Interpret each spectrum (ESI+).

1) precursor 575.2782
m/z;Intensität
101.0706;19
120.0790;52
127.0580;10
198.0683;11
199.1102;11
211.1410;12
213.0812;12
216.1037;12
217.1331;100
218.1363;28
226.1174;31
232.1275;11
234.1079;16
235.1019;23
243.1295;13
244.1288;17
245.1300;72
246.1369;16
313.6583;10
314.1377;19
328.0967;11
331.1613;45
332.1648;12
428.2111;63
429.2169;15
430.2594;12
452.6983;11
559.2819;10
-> Tentatively NC(=O)CCC(NC(=O)C1CCCN1C(=O)C1CCCN1C(=O)C(N)Cc1ccccc1)C(=O)NC(CO)C(=O)O or a related isomer (C27H38N6O8, [M+H]+). A better scan would help confirm this. Confidence 0.63. RT = 119 s.
Annotated peaks: m/z 101.0706 C4H9N2O+; m/z 120.0790 C8H10N+; m/z 211.1410 C6H19N4O4+; m/z 213.0812 C4H13N4O6+; m/z 216.1037 C13H14NO2+; m/z 217.1331 C13H17N2O+; m/z 226.1174 C10H16N3O3+; m/z 232.1275 C9H18N3O4+; m/z 234.1079 C8H16N3O5+; m/z 235.1019 C7H15N4O5+; m/z 243.1295 C6H19N4O6+; m/z 244.1288 C10H18N3O4+; m/z 246.1369 C12H16N5O+
Structure candidates for C27H38N6O8 [M+H]+, most likely first: NC(=O)CCC(NC(=O)C1CCCN1C(=O)C1CCCN1C(=O)C(N)Cc1ccccc1)C(=O)NC(CO)C(=O)O, p=63%; something else, p=37%

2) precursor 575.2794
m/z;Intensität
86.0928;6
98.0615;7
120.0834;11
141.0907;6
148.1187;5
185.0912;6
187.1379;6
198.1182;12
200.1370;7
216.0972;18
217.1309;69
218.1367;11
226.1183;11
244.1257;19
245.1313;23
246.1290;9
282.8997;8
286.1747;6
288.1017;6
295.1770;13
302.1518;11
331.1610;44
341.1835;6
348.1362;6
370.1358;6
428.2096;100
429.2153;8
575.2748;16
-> Tentatively NC(=O)CCC(NC(=O)C1CCCN1C(=O)C1CCCN1C(=O)C(N)Cc1ccccc1)C(=O)NC(CO)C(=O)O or a related isomer (C27H38N6O8, [M+H]+). A better scan would help confirm this. Confidence 0.51. RT = 121 s.
Annotated peaks: m/z 98.0615 C5H8NO+; m/z 141.0907 C8H13O2+; m/z 185.0912 C8H13N2O3+; m/z 216.0972 C8H14N3O4+; m/z 226.1183 C10H16N3O3+; m/z 244.1257 C5H18N5O6+; m/z 246.1290 C18H16N+; m/z 288.1017 C19H14NO2+
Structure candidates for C27H38N6O8 [M+H]+, most likely first: NC(=O)CCC(NC(=O)C1CCCN1C(=O)C1CCCN1C(=O)C(N)Cc1ccccc1)C(=O)NC(CO)C(=O)O, p=51%; something else, p=49%

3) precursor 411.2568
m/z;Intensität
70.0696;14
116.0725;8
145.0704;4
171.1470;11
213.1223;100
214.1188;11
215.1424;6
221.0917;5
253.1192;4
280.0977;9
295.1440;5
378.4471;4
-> Tentatively CC(C)C(N)C(=O)NC(C(=O)N1CCCC1C(=O)N1CCCC1C(=O)O)C(C)C or a related isomer (C20H34N4O5, [M+H]+). Confidence 0.65. RT = 123 s.
Annotated peaks: m/z 145.0704 C4H9N4O2+; m/z 213.1223 C10H17N2O3+; m/z 214.1188 C9H16N3O3+; m/z 215.1424 C15H19O+; m/z 221.0917 C11H13N2O3+; m/z 253.1192 C12H17N2O4+
Structure candidates for C20H34N4O5 [M+H]+, most likely first: CC(C)C(N)C(=O)NC(C(=O)N1CCCC1C(=O)N1CCCC1C(=O)O)C(C)C, p=65%; something else, p=35%

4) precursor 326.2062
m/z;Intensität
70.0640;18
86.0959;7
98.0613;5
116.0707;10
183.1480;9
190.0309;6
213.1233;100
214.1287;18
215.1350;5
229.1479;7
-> Tentatively Ile-Pro-Pro, CCC(C)C(N)C(=O)N1CCCC1C(=O)N1CCCC1C(=O)O or a related isomer (C16H27N3O4, [M+H]+). Confidence 0.52. RT = 125 s.
Annotated peaks: m/z 70.0640 C4H8N+; m/z 86.0959 C5H12N+; m/z 98.0613 C5H8NO+; m/z 116.0707 C5H10NO2+; m/z 183.1480 C10H19N2O+; m/z 213.1233 C10H17N2O3+
Structure candidates for C16H27N3O4 [M+H]+, most likely first: Ile-Pro-Pro, CCC(C)C(N)C(=O)N1CCCC1C(=O)N1CCCC1C(=O)O, p=34%; Leu-Pro-Pro, CC(C)CC(N)C(=O)N1CCCC1C(=O)N1CCCC1C(=O)O, p=30%; something else, p=36%

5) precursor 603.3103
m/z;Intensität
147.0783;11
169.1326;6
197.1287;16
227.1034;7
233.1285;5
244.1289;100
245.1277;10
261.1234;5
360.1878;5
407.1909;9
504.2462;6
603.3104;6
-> [M+H]+ of C29H42N6O8; probably CC(C)C(N)C(=O)N1CCCC1C(=O)NC(Cc1ccc(O)cc1)C(=O)N1CCCC1C(=O)NC(CCC(N)=O)C(=O)O or a near isomer. Confidence 0.77. RT = 127 s.
Annotated peaks: m/z 169.1326 C9H17N2O+; m/z 197.1287 C10H17N2O2+; m/z 233.1285 C13H17N2O2+; m/z 244.1289 C10H18N3O4+; m/z 245.1277 C14H17N2O2+; m/z 261.1234 C14H17N2O3+; m/z 504.2462 C24H34N5O7+ (C5H9NO lost); m/z 603.3104 precursor
Structure candidates for C29H42N6O8 [M+H]+, most likely first: CC(C)C(N)C(=O)N1CCCC1C(=O)NC(Cc1ccc(O)cc1)C(=O)N1CCCC1C(=O)NC(CCC(N)=O)C(=O)O, p=77%; something else, p=23%

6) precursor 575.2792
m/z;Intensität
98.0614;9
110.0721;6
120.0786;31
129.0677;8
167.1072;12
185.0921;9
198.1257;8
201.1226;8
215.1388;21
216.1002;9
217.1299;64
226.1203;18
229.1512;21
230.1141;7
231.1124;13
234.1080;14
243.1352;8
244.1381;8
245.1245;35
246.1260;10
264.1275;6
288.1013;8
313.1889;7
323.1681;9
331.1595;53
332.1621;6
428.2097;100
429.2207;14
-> Ion formula probably C27H39N6O8+. A better scan would help confirm this. Confidence 0.69. RT = 127 s.
Annotated peaks: m/z 98.0614 C5H8NO+; m/z 110.0721 C5H8N3+; m/z 129.0677 C5H9N2O2+; m/z 167.1072 C10H15O2+; m/z 185.0921 C8H13N2O3+; m/z 201.1226 C9H17N2O3+; m/z 215.1388 C10H19N2O3+; m/z 217.1299 C8H17N4O3+; m/z 230.1141 C9H16N3O4+; m/z 231.1124 C13H15N2O2+; m/z 234.1080 C8H16N3O5+; m/z 244.1381 C9H18N5O3+; m/z 245.1245 C9H17N4O4+; m/z 264.1275 C8H18N5O5+; m/z 288.1013 C19H14NO2+
Structure candidates for C27H38N6O8 [M+H]+, most likely first: NC(=O)CCC(NC(=O)C1CCCN1C(=O)C1CCCN1C(=O)C(N)Cc1ccccc1)C(=O)NC(CO)C(=O)O, p=24%; something else, p=76%

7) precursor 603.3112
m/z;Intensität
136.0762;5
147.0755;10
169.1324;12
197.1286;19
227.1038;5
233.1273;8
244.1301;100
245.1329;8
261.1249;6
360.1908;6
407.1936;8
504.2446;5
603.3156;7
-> [M+H]+ of C29H42N6O8; probably CC(C)C(N)C(=O)N1CCCC1C(=O)NC(Cc1ccc(O)cc1)C(=O)N1CCCC1C(=O)NC(CCC(N)=O)C(=O)O or a near isomer. Confidence 0.78. RT = 129 s.
Annotated peaks: m/z 136.0762 C8H10NO+; m/z 147.0755 C5H11N2O3+; m/z 169.1324 C9H17N2O+; m/z 197.1286 C10H17N2O2+; m/z 233.1273 C13H17N2O2+; m/z 244.1301 C10H18N3O4+; m/z 504.2446 C24H34N5O7+ (C5H9NO lost); m/z 603.3156 precursor
Structure candidates for C29H42N6O8 [M+H]+, most likely first: CC(C)C(N)C(=O)N1CCCC1C(=O)NC(Cc1ccc(O)cc1)C(=O)N1CCCC1C(=O)NC(CCC(N)=O)C(=O)O, p=78%; something else, p=22%

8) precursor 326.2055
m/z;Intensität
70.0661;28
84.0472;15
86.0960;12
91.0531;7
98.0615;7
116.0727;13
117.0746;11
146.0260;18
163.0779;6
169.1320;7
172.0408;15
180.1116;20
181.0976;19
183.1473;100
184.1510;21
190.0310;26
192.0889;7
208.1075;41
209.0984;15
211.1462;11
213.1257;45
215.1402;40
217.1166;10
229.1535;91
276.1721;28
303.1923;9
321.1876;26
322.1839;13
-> Ion formula probably C16H28N3O4+. Confidence 0.58. RT = 129 s.
Annotated peaks: m/z 70.0661 C4H8N+; m/z 86.0960 C5H12N+; m/z 91.0531 C7H7+; m/z 98.0615 C5H8NO+; m/z 169.1320 C9H17N2O+; m/z 172.0408 C10H6NO2+; m/z 180.1116 C9H14N3O+; m/z 181.0976 C9H13N2O2+; m/z 183.1473 C10H19N2O+; m/z 208.1075 C10H14N3O2+; m/z 211.1462 C11H19N2O2+; m/z 215.1402 C10H19N2O3+; m/z 217.1166 C9H17N2O4+; m/z 229.1535 C11H21N2O3+ (C5H7NO lost); m/z 276.1721 C15H22N3O2+ (CH6O2 lost)
Structure candidates for C16H27N3O4 [M+H]+, most likely first: Ile-Pro-Pro, CCC(C)C(N)C(=O)N1CCCC1C(=O)N1CCCC1C(=O)O, p=21%; Leu-Pro-Pro, CC(C)CC(N)C(=O)N1CCCC1C(=O)N1CCCC1C(=O)O, p=10%; Pro-Ile-Pro, CCC(C)C(NC(=O)C1CCCN1)C(=O)N1CCCC1C(=O)O, p=7%; Pro-Leu-Pro, CC(C)CC(NC(=O)C1CCCN1)C(=O)N1CCCC1C(=O)O, p=5%; something else, p=57%

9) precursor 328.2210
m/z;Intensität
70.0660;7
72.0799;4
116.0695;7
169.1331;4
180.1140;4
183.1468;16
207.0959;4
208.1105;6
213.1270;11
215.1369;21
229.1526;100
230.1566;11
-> Ion formula probably C16H30N3O4+. A better scan would help confirm this. Confidence 0.70. RT = 131 s.
Annotated peaks: m/z 70.0660 C4H8N+; m/z 72.0799 C4H10N+; m/z 116.0695 C5H10NO2+; m/z 169.1331 C9H17N2O+; m/z 180.1140 C9H14N3O+; m/z 213.1270 C15H17O+; m/z 215.1369 C10H19N2O3+; m/z 229.1526 C11H21N2O3+ (C5H9NO lost)
Structure candidates for C16H29N3O4 [M+H]+, most likely first: Ile-Pro-Val, CCC(C)C(N)C(=O)N1CCCC1C(=O)NC(C(=O)O)C(C)C, p=14%; CCC(C)C(NC(=O)C1CCCN1C(=O)C(N)C(C)C)C(=O)O, p=7%; Diprotin B, CC(C)CC(NC(=O)C1CCCN1C(=O)C(N)C(C)C)C(=O)O, p=3%; something else, p=76%

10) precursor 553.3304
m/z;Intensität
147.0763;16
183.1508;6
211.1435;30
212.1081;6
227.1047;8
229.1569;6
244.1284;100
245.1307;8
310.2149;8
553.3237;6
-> C26H45N6O7+; most likely C26H44N6O7 as [M+H]+. No structure assigned. A better scan would help confirm this. Confidence 0.81. RT = 131 s.
Annotated peaks: m/z 147.0763 C5H11N2O3+; m/z 183.1508 C10H19N2O+; m/z 211.1435 C11H19N2O2+; m/z 212.1081 C14H14NO+; m/z 244.1284 C10H18N3O4+
Structure candidates for C26H44N6O7 [M+H]+, most likely first: CC(C)CC(N)C(=O)N1CCCC1C(=O)NC(C(=O)N1CCCC1C(=O)NC(CCC(N)=O)C(=O)O)C(C)C, p=30%; CCC(C)C(N)C(=O)N1CCCC1C(=O)NC(C(=O)N1CCCC1C(=O)NC(CCC(N)=O)C(=O)O)C(C)C (in silico), p=5%; something else, p=65%

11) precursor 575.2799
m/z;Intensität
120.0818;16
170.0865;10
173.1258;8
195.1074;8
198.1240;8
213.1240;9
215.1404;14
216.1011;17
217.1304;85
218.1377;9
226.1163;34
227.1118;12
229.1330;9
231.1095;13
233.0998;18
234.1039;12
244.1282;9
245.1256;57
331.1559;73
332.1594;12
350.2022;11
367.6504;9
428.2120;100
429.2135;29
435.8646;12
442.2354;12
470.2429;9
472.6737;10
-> Tentatively NC(=O)CCC(NC(=O)C1CCCN1C(=O)C1CCCN1C(=O)C(N)Cc1ccccc1)C(=O)NC(CO)C(=O)O or a related isomer (C27H38N6O8, [M+H]+). Likely class: Polypeptides. A better scan would help confirm this. Confidence 0.67. RT = 131 s.
Annotated peaks: m/z 120.0818 C8H10N+; m/z 195.1074 C5H15N4O4+; m/z 198.1240 C9H16N3O2+; m/z 213.1240 C10H17N2O3+; m/z 216.1011 C13H14NO2+; m/z 217.1304 C8H17N4O3+; m/z 229.1330 C14H17N2O+; m/z 231.1095 C8H15N4O4+; m/z 234.1039 C15H12N3+; m/z 244.1282 C10H18N3O4+; m/z 350.2022 C13H28N5O6+; m/z 442.2354 C24H32N3O5+; m/z 470.2429 C24H32N5O5+
Structure candidates for C27H38N6O8 [M+H]+, most likely first: NC(=O)CCC(NC(=O)C1CCCN1C(=O)C1CCCN1C(=O)C(N)Cc1ccccc1)C(=O)NC(CO)C(=O)O, p=67%; something else, p=33%

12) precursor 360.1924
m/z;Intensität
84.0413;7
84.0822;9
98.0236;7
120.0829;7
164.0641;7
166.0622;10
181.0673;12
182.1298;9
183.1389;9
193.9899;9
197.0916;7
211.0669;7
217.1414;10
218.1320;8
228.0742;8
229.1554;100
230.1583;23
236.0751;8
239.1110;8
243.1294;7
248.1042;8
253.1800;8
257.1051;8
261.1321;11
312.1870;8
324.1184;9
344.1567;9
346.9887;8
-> Ion formula probably C16H30N3O4S+. A better scan would help confirm this. Confidence 0.69. RT = 132 s.
Annotated peaks: m/z 84.0822 C5H10N+; m/z 98.0236 C4H4NO2+; m/z 120.0829 C5H14NS+; m/z 181.0673 C10H13OS+; m/z 182.1298 C9H16N3O+; m/z 183.1389 C11H19O2+; m/z 197.0916 C9H13N2O3+; m/z 218.1320 C9H20N3OS+; m/z 229.1554 C11H21N2O3+; m/z 239.1110 C13H19O2S+; m/z 248.1042 C9H18N3O3S+; m/z 253.1800 C15H25O3+
Structure candidates for C16H29N3O4S [M+H]+, most likely first: Met-Pro-Ile, CCC(C)C(NC(=O)C1CCCN1C(=O)C(N)CCSC)C(=O)O, p=22%; Met-Pro-Leu, CSCCC(N)C(=O)N1CCCC1C(=O)NC(CC(C)C)C(=O)O, p=9%; CSCCC(N)C(=O)N1CCC(C(=O)NC(C(=O)O)C(C)C)CC1, p=3%; something else, p=66%

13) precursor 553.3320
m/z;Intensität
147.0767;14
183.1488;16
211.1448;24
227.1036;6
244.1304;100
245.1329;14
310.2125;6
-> Tentatively CC(C)CC(N)C(=O)N1CCCC1C(=O)NC(C(=O)N1CCCC1C(=O)NC(CCC(N)=O)C(=O)O)C(C)C or a related isomer (C26H44N6O7, [M+H]+). Confidence 0.54. RT = 135 s.
Annotated peaks: m/z 147.0767 C5H11N2O3+; m/z 183.1488 C10H19N2O+; m/z 211.1448 C11H19N2O2+; m/z 310.2125 C16H28N3O3+
Structure candidates for C26H44N6O7 [M+H]+, most likely first: CC(C)CC(N)C(=O)N1CCCC1C(=O)NC(C(=O)N1CCCC1C(=O)NC(CCC(N)=O)C(=O)O)C(C)C, p=54%; CCC(C)C(N)C(=O)N1CCCC1C(=O)NC(C(=O)N1CCCC1C(=O)NC(CCC(N)=O)C(=O)O)C(C)C (in silico), p=7%; something else, p=39%

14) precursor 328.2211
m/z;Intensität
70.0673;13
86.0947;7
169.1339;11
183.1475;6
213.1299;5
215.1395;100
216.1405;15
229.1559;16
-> Tentatively CCC(C)C(NC(=O)C1CCCN1C(=O)C(N)C(C)C)C(=O)O or a related isomer (C16H29N3O4, [M+H]+). Confidence 0.52. RT = 135 s.
Annotated peaks: m/z 86.0947 C5H12N+; m/z 169.1339 C9H17N2O+; m/z 183.1475 C10H19N2O+; m/z 215.1395 C10H19N2O3+; m/z 229.1559 C11H21N2O3+ (C5H9NO lost)
Structure candidates for C16H29N3O4 [M+H]+, most likely first: Ile-Pro-Val, CCC(C)C(N)C(=O)N1CCCC1C(=O)NC(C(=O)O)C(C)C, p=29%; Leu-Pro-Val, CC(C)CC(N)C(=O)N1CCCC1C(=O)NC(C(=O)O)C(C)C, p=10%; CCC(C)C(NC(=O)C1CCCN1C(=O)C(N)C(C)C)C(=O)O, p=3%; something else, p=58%

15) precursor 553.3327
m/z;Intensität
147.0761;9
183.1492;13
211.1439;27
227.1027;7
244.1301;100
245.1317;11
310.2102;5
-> Ion formula probably C26H45N6O7+. A better scan would help confirm this. Confidence 0.58. RT = 137 s.
Annotated peaks: m/z 147.0761 C5H11N2O3+; m/z 183.1492 C10H19N2O+; m/z 211.1439 C11H19N2O2+; m/z 244.1301 C10H18N3O4+

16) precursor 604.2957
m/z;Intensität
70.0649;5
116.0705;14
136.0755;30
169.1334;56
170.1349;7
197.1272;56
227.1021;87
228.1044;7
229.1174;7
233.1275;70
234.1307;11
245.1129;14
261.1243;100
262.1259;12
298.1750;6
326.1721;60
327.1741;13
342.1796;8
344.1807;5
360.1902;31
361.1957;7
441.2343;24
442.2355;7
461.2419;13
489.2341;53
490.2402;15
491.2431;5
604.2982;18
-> [M+H]+ of C29H41N5O9; probably beta-casochemotide-1, CC(C)C(NC(=O)C1CCCN1C(=O)C(N)Cc1ccc(O)cc1)C(=O)NC(CCC(=O)O)C(=O)N1CCCC1C(=O)O or a near isomer. Confidence 0.74. RT = 139 s.
Annotated peaks: m/z 70.0649 C4H8N+; m/z 116.0705 C5H10NO2+; m/z 136.0755 C8H10NO+; m/z 169.1334 C9H17N2O+; m/z 197.1272 C10H17N2O2+; m/z 227.1021 C10H15N2O4+; m/z 229.1174 C10H17N2O4+; m/z 233.1275 C13H17N2O2+; m/z 245.1129 C10H17N2O5+; m/z 489.2341 C24H33N4O7+; m/z 604.2982 precursor
Structure candidates for C29H41N5O9 [M+H]+, most likely first: beta-casochemotide-1, CC(C)C(NC(=O)C1CCCN1C(=O)C(N)Cc1ccc(O)cc1)C(=O)NC(CCC(=O)O)C(=O)N1CCCC1C(=O)O, p=74%; something else, p=26%

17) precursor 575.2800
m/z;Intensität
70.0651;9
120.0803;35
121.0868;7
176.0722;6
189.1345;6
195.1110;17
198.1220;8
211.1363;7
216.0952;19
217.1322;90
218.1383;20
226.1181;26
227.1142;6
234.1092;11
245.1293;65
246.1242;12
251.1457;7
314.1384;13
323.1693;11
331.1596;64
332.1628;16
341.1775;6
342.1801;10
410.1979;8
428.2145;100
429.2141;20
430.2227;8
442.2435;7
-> [M+H]+ of C27H38N6O8; probably NC(=O)CCC(NC(=O)C1CCCN1C(=O)C1CCCN1C(=O)C(N)Cc1ccccc1)C(=O)NC(CO)C(=O)O or a near isomer. Confidence 0.75. RT = 139 s.
Annotated peaks: m/z 70.0651 C4H8N+; m/z 120.0803 C8H10N+; m/z 121.0868 C5H13O3+; m/z 176.0722 C10H10NO2+; m/z 189.1345 C7H17N4O2+; m/z 217.1322 C13H17N2O+; m/z 226.1181 C10H16N3O3+; m/z 234.1092 C8H16N3O5+; m/z 245.1293 C14H17N2O2+; m/z 246.1242 C13H16N3O2+
Structure candidates for C27H38N6O8 [M+H]+, most likely first: NC(=O)CCC(NC(=O)C1CCCN1C(=O)C1CCCN1C(=O)C(N)Cc1ccccc1)C(=O)NC(CO)C(=O)O, p=75%; something else, p=25%

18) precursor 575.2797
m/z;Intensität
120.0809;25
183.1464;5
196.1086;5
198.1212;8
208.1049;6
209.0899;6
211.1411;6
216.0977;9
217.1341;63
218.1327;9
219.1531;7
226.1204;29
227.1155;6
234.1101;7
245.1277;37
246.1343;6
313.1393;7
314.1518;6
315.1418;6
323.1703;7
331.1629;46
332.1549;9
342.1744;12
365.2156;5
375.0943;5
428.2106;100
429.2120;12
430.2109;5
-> [M+H]+ of C27H38N6O8; probably NC(=O)CCC(NC(=O)C1CCCN1C(=O)C1CCCN1C(=O)C(N)Cc1ccccc1)C(=O)NC(CO)C(=O)O or a near isomer. Confidence 0.74. RT = 141 s.
Annotated peaks: m/z 120.0809 C8H10N+; m/z 196.1086 C9H14N3O2+; m/z 208.1049 C5H14N5O4+; m/z 211.1411 C6H19N4O4+; m/z 216.0977 C8H14N3O4+; m/z 217.1341 C13H17N2O+; m/z 245.1277 C14H17N2O2+; m/z 332.1549 C12H22N5O6+; m/z 375.0943 C16H15N4O7+
Structure candidates for C27H38N6O8 [M+H]+, most likely first: NC(=O)CCC(NC(=O)C1CCCN1C(=O)C1CCCN1C(=O)C(N)Cc1ccccc1)C(=O)NC(CO)C(=O)O, p=74%; something else, p=26%

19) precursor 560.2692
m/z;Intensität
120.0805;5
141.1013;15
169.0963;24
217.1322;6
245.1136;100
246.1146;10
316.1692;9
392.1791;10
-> [M+H]+ of C27H37N5O8; probably CC(N)C(=O)N1CCCC1C(=O)NC(Cc1ccccc1)C(=O)N1CCCC1C(=O)NC(CCC(=O)O)C(=O)O or a near isomer. Likely class: Polypeptides. Confidence 0.78. RT = 141 s.
Annotated peaks: m/z 120.0805 C8H10N+; m/z 141.1013 C7H13N2O+; m/z 169.0963 C8H13N2O2+; m/z 217.1322 C13H17N2O+; m/z 245.1136 C10H17N2O5+
Structure candidates for C27H37N5O8 [M+H]+, most likely first: CC(N)C(=O)N1CCCC1C(=O)NC(Cc1ccccc1)C(=O)N1CCCC1C(=O)NC(CCC(=O)O)C(=O)O, p=78%; something else, p=22%

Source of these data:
Sample origin: Pseudomonas aeruginosa
MS platform: microTOF LC
Strain: PA14
Genotype: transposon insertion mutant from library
Extract: ethyl acetate/methanol
Data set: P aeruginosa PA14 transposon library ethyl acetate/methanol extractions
Tags: proteomics
